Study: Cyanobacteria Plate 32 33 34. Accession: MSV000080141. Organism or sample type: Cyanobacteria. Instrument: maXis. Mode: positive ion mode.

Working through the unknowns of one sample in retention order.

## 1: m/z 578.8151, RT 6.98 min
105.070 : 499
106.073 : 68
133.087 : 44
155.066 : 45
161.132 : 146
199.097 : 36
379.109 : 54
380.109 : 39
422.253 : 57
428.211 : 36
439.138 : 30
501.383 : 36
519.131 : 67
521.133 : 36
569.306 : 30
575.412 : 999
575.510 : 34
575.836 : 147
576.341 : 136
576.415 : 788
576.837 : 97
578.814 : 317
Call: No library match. No confident formula. Fragments with one fitting formula: 161.132 C12H17+, 105.070 C8H9+.

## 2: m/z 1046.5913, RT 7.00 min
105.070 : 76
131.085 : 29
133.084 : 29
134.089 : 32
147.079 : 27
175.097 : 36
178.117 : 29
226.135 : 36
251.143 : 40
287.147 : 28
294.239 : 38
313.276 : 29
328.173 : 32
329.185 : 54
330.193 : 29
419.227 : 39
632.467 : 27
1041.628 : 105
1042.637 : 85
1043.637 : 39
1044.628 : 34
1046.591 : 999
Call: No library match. No confident formula. Fragments with one fitting formula: 131.085 C10H11+, 105.070 C8H9+.

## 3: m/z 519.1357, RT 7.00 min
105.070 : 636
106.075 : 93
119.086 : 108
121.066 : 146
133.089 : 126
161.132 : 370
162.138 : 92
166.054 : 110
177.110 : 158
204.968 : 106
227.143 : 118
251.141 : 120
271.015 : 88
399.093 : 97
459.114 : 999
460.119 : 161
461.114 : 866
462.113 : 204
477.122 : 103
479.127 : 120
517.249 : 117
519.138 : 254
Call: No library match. No confident formula. Neutral losses: C2H2O to 477.122, C2H4O2 to 459.114. Fragments with one fitting formula: 161.132 C12H17+, 121.066 C8H9O+, 119.086 C9H11+, 105.070 C8H9+.

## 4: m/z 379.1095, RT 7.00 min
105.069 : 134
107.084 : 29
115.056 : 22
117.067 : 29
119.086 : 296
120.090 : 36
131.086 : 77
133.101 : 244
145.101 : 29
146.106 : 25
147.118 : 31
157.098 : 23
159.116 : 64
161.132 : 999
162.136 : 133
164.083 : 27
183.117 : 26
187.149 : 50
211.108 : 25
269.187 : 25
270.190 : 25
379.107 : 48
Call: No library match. No confident formula. Fragments with one fitting formula: 161.132 C12H17+, 133.101 C10H13+, 131.086 C10H11+, 119.086 C9H11+, 105.069 C8H9+.

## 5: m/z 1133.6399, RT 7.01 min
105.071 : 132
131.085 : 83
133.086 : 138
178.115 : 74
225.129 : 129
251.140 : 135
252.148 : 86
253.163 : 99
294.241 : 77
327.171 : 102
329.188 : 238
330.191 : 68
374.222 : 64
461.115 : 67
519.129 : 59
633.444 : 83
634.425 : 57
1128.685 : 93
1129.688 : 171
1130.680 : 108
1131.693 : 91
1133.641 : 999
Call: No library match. No confident formula. Fragments with one fitting formula: 131.085 C10H11+, 105.071 C8H9+.

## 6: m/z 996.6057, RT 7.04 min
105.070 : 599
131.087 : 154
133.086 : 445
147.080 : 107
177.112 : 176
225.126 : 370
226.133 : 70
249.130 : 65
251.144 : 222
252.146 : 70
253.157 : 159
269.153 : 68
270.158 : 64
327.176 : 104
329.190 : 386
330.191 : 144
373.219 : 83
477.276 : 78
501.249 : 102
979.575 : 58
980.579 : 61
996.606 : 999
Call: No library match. No confident formula. Fragments with one fitting formula: 133.086 C6H13O3+, 105.070 C8H9+.

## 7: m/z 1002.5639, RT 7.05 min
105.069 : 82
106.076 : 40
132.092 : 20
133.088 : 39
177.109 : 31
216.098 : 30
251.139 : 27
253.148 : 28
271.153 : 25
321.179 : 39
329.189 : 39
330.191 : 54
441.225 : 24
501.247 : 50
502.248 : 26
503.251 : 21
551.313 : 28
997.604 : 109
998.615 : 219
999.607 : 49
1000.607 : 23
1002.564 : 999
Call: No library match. No confident formula. Fragments with one fitting formula: 105.069 C8H9+.

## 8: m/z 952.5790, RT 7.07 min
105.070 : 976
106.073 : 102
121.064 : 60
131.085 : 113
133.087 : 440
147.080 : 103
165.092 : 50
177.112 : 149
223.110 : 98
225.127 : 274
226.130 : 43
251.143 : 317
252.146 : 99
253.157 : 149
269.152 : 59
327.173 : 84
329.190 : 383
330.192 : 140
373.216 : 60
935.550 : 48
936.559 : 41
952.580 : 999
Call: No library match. No confident formula. Fragments with one fitting formula: 133.087 C6H13O3+, 131.085 C10H11+, 105.070 C8H9+.

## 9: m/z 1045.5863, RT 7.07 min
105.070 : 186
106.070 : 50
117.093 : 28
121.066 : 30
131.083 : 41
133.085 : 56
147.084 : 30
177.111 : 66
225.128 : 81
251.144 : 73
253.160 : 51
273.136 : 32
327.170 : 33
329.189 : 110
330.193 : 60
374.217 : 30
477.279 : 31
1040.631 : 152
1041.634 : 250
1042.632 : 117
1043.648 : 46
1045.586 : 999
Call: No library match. No confident formula. Fragments with one fitting formula: 121.066 C8H9O+, 105.070 C8H9+.

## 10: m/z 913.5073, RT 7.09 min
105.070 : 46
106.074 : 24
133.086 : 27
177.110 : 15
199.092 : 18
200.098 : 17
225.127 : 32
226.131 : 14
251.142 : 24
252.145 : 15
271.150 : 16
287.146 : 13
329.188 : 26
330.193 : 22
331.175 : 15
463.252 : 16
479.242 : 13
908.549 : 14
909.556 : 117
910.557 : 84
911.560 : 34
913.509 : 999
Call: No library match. No confident formula. Fragments with one fitting formula: 133.086 C6H13O3+, 105.070 C8H9+.

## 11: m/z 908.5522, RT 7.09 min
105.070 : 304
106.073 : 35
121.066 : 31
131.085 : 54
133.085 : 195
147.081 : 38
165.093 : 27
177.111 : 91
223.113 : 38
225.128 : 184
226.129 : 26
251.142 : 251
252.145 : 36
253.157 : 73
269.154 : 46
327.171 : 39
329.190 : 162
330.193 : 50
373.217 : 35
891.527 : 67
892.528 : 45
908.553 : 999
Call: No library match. No confident formula. Neutral losses: NH3 to 891.527. Fragments with one fitting formula: 131.085 C10H11+, 121.066 C8H9O+, 105.070 C8H9+.

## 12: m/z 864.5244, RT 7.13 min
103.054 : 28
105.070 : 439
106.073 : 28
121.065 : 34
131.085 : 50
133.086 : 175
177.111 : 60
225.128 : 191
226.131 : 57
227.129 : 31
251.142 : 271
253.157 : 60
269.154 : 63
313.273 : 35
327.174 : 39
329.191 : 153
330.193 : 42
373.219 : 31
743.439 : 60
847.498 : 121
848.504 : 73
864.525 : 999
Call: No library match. No confident formula. Neutral losses: NH3 to 847.498. Fragments with one fitting formula: 131.085 C10H11+, 105.070 C8H9+, 103.054 C8H7+.

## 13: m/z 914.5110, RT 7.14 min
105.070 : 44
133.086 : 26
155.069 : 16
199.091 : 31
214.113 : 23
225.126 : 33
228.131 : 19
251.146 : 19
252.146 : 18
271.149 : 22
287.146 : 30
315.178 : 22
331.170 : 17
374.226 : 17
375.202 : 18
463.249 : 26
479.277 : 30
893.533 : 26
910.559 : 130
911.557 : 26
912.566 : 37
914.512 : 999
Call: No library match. No confident formula. Fragments with one fitting formula: 133.086 C6H13O3+, 105.070 C8H9+.

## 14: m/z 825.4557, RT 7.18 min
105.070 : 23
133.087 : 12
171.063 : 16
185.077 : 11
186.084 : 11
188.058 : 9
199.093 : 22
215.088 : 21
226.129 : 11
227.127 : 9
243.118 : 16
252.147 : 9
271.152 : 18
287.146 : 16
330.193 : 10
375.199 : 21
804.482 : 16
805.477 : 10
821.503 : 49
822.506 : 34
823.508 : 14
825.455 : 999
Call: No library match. No confident formula. Fragments with one fitting formula: 105.070 C8H9+.

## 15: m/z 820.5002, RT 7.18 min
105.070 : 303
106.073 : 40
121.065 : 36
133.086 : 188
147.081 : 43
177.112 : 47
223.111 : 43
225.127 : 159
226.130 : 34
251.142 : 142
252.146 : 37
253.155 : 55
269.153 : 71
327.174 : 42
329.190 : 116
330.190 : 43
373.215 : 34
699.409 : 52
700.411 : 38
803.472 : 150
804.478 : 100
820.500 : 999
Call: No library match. No confident formula. Neutral losses: NH3 to 803.472. Fragments with one fitting formula: 105.070 C8H9+.

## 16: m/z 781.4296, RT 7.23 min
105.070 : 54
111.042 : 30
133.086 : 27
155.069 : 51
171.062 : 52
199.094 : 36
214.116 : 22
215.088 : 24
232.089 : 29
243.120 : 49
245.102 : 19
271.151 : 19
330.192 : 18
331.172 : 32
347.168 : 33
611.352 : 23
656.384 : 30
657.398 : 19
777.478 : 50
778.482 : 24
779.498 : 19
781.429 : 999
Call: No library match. No confident formula. Fragments with one fitting formula: 105.070 C8H9+.

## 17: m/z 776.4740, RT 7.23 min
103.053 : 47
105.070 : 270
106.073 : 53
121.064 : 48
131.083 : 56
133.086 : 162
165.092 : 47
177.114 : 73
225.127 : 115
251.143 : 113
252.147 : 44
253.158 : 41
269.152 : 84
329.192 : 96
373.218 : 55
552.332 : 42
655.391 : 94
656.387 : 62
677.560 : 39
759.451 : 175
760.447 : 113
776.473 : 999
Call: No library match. No confident formula. Fragments with one fitting formula: 105.070 C8H9+.

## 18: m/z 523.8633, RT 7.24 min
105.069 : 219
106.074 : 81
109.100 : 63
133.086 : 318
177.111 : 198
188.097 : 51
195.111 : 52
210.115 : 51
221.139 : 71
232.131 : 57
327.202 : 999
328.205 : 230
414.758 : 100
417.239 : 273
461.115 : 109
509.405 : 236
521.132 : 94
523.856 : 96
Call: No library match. No confident formula. Fragments with one fitting formula: 133.086 C6H13O3+, 105.069 C8H9+.

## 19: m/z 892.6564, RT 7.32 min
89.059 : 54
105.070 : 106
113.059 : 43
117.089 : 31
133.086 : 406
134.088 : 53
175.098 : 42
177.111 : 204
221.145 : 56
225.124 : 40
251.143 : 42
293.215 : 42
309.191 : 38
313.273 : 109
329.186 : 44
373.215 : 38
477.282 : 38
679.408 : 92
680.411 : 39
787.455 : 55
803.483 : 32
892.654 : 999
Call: Ion C44H94NO16+, likely [M+NH4]+ of C44H90O16; structure open. Class: Organooxygen compounds. This scan alone may not settle the call.
Fragment ions: 892.654 C44H94NO16+ precursor; 679.408 C30H63O16+; 373.215 C26H29O2+; 313.273 C19H37O3+; 309.191 C14H29O7+; 293.215 C21H27N+•; 251.143 C18H19O+; 177.111 C8H17O4+; 175.098 C11H13NO+•; 133.086 C6H13O3+; 113.059 C6H9O2+; 105.070 C8H9+; 89.059 C4H9O2+
Possible structures for C44H90O16 [M+NH4]+ (probability): CCCCCCCCCCCCCCOCCOCCOCCOCCOCCOCCOCCOCCOCCOCCOCCOCCOCCOCCOCCO 12%; not listed 88%

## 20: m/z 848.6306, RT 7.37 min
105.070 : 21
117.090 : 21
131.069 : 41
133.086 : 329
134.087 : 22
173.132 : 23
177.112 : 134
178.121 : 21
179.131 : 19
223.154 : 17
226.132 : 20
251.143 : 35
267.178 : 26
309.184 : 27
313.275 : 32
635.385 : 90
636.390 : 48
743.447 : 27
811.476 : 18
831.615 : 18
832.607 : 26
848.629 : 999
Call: Ion formula probably C42H90NO15+.
Fragment ions: 848.629 C42H90NO15+ precursor; 635.385 C28H59O15+; 313.275 C19H37O3+; 309.184 C21H25O2+; 267.178 C12H27O6+; 251.143 C18H19O+; 223.154 C10H23O5+; 177.112 C8H17O4+; 173.132 C13H17+; 133.086 C6H13O3+; 117.090 C6H13O2+; 105.070 C8H9+
Possible structures for C42H86O15 [M+NH4]+ (probability): CCCCCCCCCCCCCCOCCOCCOCCOCCOCCOCCOCCOCCOCCOCCOCCOCCOCCOCCO 20%; not listed 80%

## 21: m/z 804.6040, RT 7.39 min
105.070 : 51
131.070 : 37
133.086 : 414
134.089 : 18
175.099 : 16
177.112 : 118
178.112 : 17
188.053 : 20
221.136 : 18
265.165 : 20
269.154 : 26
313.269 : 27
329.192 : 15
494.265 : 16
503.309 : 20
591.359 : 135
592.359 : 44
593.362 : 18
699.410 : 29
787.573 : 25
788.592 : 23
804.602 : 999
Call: Ion C40H86NO14+, likely [M+NH4]+ of C40H82O14; structure open.
Fragment ions: 804.602 C40H86NO14+ precursor; 787.573 C40H83O14+ loss of NH3; 591.359 C26H55O14+; 503.309 C22H47O12+; 269.154 C18H21O2+; 265.165 C12H25O6+; 177.112 C8H17O4+; 133.086 C6H13O3+; 131.070 C6H11O3+; 105.070 C8H9+
Possible structures for C40H82O14 [M+NH4]+ (probability): CCCCCCCCCCCCCCOCCOCCOCCOCCOCCOCCOCCOCCOCCOCCOCCOCCOCCO 46%; not listed 54%

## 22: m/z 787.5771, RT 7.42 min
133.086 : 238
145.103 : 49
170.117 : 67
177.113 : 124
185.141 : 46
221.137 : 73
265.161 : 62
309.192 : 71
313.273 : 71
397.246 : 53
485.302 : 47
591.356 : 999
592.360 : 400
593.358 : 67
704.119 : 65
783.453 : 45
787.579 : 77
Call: Ion formula probably C40H83O14+. This ion alone may not settle the call.
Fragment ions: 787.579 C40H83O14+ precursor; 591.356 C26H55O14+; 313.273 C19H37O3+; 309.192 C14H29O7+; 221.137 C10H21O5+; 177.113 C8H17O4+; 133.086 C6H13O3+
